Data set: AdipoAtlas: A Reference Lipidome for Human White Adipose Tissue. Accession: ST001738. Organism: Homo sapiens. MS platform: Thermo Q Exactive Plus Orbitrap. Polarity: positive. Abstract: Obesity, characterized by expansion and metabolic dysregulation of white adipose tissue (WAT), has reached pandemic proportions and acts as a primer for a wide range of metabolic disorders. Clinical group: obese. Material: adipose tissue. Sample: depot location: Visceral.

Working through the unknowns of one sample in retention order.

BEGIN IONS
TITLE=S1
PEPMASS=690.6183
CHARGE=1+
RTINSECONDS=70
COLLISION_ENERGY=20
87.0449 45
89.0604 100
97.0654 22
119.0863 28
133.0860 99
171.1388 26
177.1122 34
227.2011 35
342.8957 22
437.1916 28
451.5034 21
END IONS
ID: Best ion formula, uncertain: C47H80NO2+.
Assigned peaks: 227.2011 C14H27O2+; 171.1388 C10H19O2+; 119.0863 C9H11+; 97.0654 C6H9O+; 87.0449 C4H7O2+

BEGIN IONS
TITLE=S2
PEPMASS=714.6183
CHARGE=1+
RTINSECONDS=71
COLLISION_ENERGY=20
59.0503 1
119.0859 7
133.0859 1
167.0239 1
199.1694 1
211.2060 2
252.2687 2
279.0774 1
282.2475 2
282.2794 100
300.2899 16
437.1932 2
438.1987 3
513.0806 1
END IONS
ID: Best ion formula, uncertain: C49H80NO2+. This scan alone may not settle the call.
Assigned peaks: 300.2899 C18H38NO2+; 282.2794 C18H36NO+; 119.0859 C9H11+

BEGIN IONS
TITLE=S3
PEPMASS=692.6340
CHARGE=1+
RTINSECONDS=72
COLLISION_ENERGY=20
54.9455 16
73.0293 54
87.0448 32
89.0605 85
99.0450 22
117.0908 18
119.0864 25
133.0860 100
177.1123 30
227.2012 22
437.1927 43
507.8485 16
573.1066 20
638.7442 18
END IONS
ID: Best ion formula, uncertain: C47H82NO2+. This scan alone may not settle the call.
Assigned peaks: 227.2012 C14H27O2+; 119.0864 C9H11+; 117.0908 C6H13O2+; 99.0450 C5H7O2+; 87.0448 C4H7O2+; 73.0293 C3H5O2+

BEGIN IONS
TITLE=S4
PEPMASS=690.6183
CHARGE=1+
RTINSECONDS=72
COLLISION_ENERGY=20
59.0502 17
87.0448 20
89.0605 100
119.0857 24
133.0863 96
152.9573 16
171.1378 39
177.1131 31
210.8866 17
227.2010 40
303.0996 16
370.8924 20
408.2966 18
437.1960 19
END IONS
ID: Best ion formula, uncertain: C47H80NO2+. Some main peaks are unassigned, so the spectrum may be mixed.

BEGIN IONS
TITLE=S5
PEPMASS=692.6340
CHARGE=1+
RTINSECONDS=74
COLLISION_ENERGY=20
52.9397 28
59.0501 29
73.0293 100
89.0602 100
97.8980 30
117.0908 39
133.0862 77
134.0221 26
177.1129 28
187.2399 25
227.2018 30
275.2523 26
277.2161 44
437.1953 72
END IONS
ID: Best ion formula, uncertain: C47H82NO2+. This scan alone may not settle the call.
Assigned peaks: 277.2161 C18H29O2+; 227.2018 C14H27O2+; 117.0908 C6H13O2+; 73.0293 C3H5O2+; 59.0501 C3H7O+

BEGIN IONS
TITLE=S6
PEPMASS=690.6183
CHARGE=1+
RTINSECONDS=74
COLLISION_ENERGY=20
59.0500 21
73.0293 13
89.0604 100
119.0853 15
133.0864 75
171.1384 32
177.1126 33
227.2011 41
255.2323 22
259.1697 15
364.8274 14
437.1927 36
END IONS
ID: Best ion formula, uncertain: C47H80NO2+.
Assigned peaks: 259.1697 C17H23O2+; 255.2323 C16H31O2+; 227.2011 C14H27O2+; 171.1384 C10H19O2+; 119.0853 C9H11+; 73.0293 C3H5O2+; 59.0500 C3H7O+

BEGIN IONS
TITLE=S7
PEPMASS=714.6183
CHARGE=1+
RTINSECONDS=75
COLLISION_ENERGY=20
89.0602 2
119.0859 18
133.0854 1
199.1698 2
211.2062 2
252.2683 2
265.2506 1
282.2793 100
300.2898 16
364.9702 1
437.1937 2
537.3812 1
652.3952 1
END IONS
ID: Best ion formula, uncertain: C49H80NO2+. This scan alone may not settle the call.
Assigned peaks: 300.2898 C18H38NO2+; 282.2793 C18H36NO+; 119.0859 C9H11+

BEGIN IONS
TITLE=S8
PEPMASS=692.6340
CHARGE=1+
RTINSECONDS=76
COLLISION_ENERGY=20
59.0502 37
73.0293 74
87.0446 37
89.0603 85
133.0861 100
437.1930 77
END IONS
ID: Best ion formula, uncertain: C47H82NO2+. This scan alone may not settle the call.
Assigned peaks: 87.0446 C4H7O2+; 73.0293 C3H5O2+; 59.0502 C3H7O+

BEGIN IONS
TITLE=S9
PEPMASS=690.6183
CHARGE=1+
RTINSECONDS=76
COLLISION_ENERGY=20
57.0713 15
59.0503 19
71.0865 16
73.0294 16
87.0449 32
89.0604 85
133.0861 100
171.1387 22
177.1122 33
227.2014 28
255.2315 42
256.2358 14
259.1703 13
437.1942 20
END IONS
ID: Best ion formula, uncertain: C47H80NO2+.
Assigned peaks: 259.1703 C17H23O2+; 255.2315 C16H31O2+; 227.2014 C14H27O2+; 171.1387 C10H19O2+; 87.0449 C4H7O2+; 73.0294 C3H5O2+; 71.0865 C5H11+; 59.0503 C3H7O+; 57.0713 C4H9+

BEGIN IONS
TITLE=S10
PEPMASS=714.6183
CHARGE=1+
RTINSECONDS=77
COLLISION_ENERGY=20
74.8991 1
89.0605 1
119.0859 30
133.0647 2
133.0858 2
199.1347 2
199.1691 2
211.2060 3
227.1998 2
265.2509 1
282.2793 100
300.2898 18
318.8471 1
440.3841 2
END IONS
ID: Best ion formula, uncertain: C49H80NO2+. This scan alone may not settle the call.
Assigned peaks: 300.2898 C18H38NO2+; 282.2793 C18H36NO+; 119.0859 C9H11+

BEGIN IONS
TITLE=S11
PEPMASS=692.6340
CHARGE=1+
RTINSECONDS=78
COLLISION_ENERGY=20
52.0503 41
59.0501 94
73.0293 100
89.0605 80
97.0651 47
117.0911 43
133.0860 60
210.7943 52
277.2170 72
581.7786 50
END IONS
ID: Best ion formula, uncertain: C47H82NO2+.
Assigned peaks: 277.2170 C18H29O2+; 117.0911 C6H13O2+; 97.0651 C6H9O+; 73.0293 C3H5O2+; 59.0501 C3H7O+

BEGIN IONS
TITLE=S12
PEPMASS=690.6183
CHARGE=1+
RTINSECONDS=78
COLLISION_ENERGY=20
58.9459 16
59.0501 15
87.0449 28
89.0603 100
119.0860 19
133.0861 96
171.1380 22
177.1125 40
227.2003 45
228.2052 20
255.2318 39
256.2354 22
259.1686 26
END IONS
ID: Best ion formula, uncertain: C47H80NO2+.
Assigned peaks: 259.1686 C17H23O2+; 255.2318 C16H31O2+; 227.2003 C14H27O2+; 171.1380 C10H19O2+; 119.0860 C9H11+; 87.0449 C4H7O2+; 59.0501 C3H7O+

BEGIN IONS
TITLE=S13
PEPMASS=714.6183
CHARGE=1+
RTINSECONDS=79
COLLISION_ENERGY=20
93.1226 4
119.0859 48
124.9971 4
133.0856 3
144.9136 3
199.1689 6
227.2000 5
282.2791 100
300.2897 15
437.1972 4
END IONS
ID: Best ion formula, uncertain: C49H80NO2+. This scan alone may not settle the call.
Assigned peaks: 300.2897 C18H38NO2+; 282.2791 C18H36NO+; 227.2000 C14H27O2+; 199.1689 C12H23O2+; 119.0859 C9H11+

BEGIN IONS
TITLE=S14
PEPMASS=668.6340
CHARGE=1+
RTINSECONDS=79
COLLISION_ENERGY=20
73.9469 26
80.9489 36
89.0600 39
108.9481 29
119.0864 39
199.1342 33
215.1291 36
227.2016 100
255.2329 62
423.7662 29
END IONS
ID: Best ion formula, uncertain: C45H82NO2+.
Assigned peaks: 255.2329 C16H31O2+; 227.2016 C14H27O2+; 119.0864 C9H11+

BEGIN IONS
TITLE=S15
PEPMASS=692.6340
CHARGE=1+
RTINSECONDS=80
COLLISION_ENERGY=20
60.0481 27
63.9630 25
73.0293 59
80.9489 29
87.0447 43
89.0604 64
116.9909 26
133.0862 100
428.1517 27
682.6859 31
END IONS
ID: Best ion formula, uncertain: C47H82NO2+. This scan alone may not settle the call. Some main peaks are unassigned, so the spectrum may be mixed.

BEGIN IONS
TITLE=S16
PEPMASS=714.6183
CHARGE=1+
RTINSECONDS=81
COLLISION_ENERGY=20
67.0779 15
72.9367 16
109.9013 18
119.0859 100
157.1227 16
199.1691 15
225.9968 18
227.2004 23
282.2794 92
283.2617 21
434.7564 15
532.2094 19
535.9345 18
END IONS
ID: Best ion formula, uncertain: C49H80NO2+. This scan alone may not settle the call.
Assigned peaks: 283.2617 C18H35O2+; 282.2794 C18H36NO+; 227.2004 C14H27O2+; 199.1691 C12H23O2+; 119.0859 C9H11+

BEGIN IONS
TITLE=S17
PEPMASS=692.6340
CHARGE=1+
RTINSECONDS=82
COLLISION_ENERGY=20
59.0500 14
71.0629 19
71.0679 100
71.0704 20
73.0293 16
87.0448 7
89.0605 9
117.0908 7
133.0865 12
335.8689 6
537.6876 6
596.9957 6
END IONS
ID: Best ion formula, uncertain: C47H82NO2+. This scan alone may not settle the call. Some main peaks are unassigned, so the spectrum may be mixed.

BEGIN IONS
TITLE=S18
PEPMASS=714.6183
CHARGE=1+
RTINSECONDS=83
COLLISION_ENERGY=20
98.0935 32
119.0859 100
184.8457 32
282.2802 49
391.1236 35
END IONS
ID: Best ion formula, uncertain: C47H81NNaO2+. This ion alone may not settle the call.
Assigned peaks: 282.2802 C18H36NO+; 119.0859 C9H11+

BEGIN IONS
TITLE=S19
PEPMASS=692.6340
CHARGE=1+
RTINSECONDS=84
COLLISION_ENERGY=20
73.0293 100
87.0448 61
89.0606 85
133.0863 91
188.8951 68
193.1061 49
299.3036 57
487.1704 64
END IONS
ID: Best ion formula, uncertain: C47H82NO2+. This scan alone may not settle the call. Some main peaks are unassigned, so the spectrum may be mixed.

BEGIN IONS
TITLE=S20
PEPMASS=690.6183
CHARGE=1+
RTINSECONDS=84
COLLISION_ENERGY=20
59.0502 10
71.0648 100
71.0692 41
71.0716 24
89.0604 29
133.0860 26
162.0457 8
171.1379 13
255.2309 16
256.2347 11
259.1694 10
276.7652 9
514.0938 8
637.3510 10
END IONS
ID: Best ion formula, uncertain: C47H80NO2+. This scan alone may not settle the call. Some main peaks are unassigned, so the spectrum may be mixed.

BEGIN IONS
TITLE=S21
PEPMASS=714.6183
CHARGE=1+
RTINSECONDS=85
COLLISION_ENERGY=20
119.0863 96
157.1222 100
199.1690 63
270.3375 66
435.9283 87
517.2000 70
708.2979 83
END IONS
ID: Tentatively the lipid CE 22:6 (C49H76O2, [M+NH4]+). Some main peaks are unassigned, so the spectrum may be mixed.

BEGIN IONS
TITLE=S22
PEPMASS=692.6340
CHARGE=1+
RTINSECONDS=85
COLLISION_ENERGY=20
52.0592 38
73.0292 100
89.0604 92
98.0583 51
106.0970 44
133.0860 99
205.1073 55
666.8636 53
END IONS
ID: Best ion formula, uncertain: C47H82NO2+. This scan alone may not settle the call. Some main peaks are unassigned, so the spectrum may be mixed.

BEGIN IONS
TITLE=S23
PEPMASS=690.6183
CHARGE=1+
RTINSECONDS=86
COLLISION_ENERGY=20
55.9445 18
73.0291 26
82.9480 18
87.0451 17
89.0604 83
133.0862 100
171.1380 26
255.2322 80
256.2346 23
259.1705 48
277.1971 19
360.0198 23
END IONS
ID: Best ion formula, uncertain: C47H80NO2+. This scan alone may not settle the call.
Assigned peaks: 277.1971 C21H25+; 259.1705 C17H23O2+; 255.2322 C16H31O2+; 171.1380 C10H19O2+; 87.0451 C4H7O2+; 73.0291 C3H5O2+
Ranked candidates for C47H76O2 [M+NH4]+: CCC=CCC=CCC=CCC=CCCCCCC(=O)OC1CCC2(C)C(=CCC3C2CCC2(C)C(C(C)CCC(C)C(C)C)CCC32)C1 0.23; SE 29:1/18:4, CCC=CCC=CCC=CCC=CCCCCC(=O)OC1CCC2(C)C(=CCC3C2CCC2(C)C(C(C)CCC(CC)C(C)C)CCC32)C1 0.08; other 0.69

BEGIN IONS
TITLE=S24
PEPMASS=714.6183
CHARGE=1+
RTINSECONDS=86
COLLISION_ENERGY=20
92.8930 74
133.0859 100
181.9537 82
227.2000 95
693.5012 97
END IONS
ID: Best ion formula, uncertain: C49H80NO2+. This scan alone may not settle the call. Some main peaks are unassigned, so the spectrum may be mixed.

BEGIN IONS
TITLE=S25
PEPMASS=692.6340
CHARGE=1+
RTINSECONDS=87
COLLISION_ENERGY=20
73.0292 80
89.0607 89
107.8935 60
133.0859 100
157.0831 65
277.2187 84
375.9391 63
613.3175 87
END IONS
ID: Best ion formula, uncertain: C47H82NO2+. This scan alone may not settle the call. Some main peaks are unassigned, so the spectrum may be mixed.

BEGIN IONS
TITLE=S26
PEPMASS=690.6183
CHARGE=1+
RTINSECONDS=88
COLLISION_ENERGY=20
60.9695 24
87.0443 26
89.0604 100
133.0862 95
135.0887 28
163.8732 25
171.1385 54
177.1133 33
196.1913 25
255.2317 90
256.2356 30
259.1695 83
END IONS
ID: Best ion formula, uncertain: C47H80NO2+. This scan alone may not settle the call.
Assigned peaks: 259.1695 C17H23O2+; 255.2317 C16H31O2+; 171.1385 C10H19O2+; 87.0443 C4H7O2+

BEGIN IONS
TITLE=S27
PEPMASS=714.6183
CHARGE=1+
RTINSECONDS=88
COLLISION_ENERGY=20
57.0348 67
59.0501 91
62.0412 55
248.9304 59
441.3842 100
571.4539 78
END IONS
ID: Best ion formula, uncertain: C49H80NO2+. This scan alone may not settle the call.
Assigned peaks: 571.4539 C40H59O2+ (C9H21N lost); 59.0501 C3H7O+; 57.0348 C3H5O+

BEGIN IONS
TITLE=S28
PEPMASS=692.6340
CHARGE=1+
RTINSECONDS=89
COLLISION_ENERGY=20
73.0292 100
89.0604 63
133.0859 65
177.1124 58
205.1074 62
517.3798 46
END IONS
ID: Best ion formula, uncertain: C47H82NO2+. This scan alone may not settle the call.

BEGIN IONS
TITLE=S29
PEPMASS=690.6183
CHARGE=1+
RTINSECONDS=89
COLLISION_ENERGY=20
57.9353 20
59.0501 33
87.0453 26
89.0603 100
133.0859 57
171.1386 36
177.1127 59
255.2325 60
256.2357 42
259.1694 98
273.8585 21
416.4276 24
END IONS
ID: Best ion formula, uncertain: C47H80NO2+. This scan alone may not settle the call.
Assigned peaks: 416.4276 C29H54N+; 259.1694 C17H23O2+; 255.2325 C16H31O2+; 171.1386 C10H19O2+; 87.0453 C4H7O2+; 59.0501 C3H7O+
